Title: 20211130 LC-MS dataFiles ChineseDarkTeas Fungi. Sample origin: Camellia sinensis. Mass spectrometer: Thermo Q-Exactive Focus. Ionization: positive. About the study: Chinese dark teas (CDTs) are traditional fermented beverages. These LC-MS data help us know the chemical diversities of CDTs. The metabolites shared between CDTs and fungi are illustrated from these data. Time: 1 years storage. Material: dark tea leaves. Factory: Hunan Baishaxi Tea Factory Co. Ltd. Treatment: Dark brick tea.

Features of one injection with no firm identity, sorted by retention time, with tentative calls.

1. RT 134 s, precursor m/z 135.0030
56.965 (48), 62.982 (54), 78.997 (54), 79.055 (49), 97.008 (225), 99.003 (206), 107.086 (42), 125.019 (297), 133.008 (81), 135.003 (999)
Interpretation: No formula scored well. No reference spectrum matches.

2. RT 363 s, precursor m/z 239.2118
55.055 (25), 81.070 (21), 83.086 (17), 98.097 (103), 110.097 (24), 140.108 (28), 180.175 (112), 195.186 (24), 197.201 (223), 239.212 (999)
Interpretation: Neutral losses: C2H2O to 197.201. Ion C14H27N2O+, likely [M+H]+ of C14H26N2O; structure open.
Structure candidates for C14H26N2O [M+H]+, most likely first: CC(=O)N1CCC(CC2CCN(C)CC2)CC1, p=6%; 1-[4-(2-piperidin-4-ylethyl)piperidin-1-yl]ethanone, CC(=O)N1CCC(CCC2CCNCC2)CC1, p=4%; something else, p=90%

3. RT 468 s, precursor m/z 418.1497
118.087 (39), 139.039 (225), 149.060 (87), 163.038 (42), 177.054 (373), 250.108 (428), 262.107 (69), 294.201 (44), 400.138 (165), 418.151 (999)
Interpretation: Likely CCN1C(=O)CCC1c1c(O)cc(O)c2c1OC(c1cc(O)c(O)c(O)c1)C(O)C2 or a close isomer (C21H23NO8, [M+H]+). Class: Flavonoids.
Structure candidates for C21H23NO8 [M+H]+, most likely first: CCN1C(=O)CCC1c1c(O)cc(O)c2c1OC(c1cc(O)c(O)c(O)c1)C(O)C2, p=36%; something else, p=64%

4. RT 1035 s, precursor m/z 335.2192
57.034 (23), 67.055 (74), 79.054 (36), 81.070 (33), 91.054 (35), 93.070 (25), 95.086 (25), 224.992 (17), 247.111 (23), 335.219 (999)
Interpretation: Fragments: 95.086 C7H11+, 93.070 C7H9+, 91.054 C7H7+, 81.070 C6H9+, 79.054 C6H7+, 67.055 C5H7+. Ion C18H32NaO4+, likely [M+Na]+ of C18H32O4; structure open.

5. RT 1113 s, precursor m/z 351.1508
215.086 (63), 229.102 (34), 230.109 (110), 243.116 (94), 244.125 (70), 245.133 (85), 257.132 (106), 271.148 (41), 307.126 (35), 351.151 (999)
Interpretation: No formula scored well. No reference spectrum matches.

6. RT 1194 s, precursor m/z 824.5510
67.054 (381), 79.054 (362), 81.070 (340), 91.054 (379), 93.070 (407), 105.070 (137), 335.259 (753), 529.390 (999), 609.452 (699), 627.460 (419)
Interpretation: By mass alone: 105.070 C8H9+, 93.070 C7H9+, 91.054 C7H7+, 81.070 C6H9+, 79.054 C6H7+, 67.054 C5H7+. Commonly read as 91.054 (benzyl or tropylium), though other structures fit. No formula scored well. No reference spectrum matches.

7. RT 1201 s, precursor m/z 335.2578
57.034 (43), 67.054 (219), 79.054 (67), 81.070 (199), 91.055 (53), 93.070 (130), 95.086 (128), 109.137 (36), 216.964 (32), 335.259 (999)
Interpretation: Probably MG 18:3, C21H36O4, as [M+H-H2O]+.

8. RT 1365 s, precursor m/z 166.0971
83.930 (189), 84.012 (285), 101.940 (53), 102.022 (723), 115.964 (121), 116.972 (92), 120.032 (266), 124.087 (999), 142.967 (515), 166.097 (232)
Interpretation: Neutral losses: C2H2O to 124.087. By mass alone: 124.087 C6H10N3+. No formula scored well. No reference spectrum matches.
